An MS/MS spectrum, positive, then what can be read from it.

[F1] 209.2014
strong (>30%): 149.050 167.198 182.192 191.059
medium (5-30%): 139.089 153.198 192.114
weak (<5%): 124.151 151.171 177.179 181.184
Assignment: Mass differences fit HCN to 182.192. The ion is C13H25N2+. This scan alone may not settle the call. Much of the strong signal is not assigned to this ion. Eluted at 19.8 min.

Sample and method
Species: Homo sapiens
Acquired on: LTQ Velos ETD
Clinical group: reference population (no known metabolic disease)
Material: cerebrospinal fluid
Method: lipidomics LC-MS/MS positive mode
Title: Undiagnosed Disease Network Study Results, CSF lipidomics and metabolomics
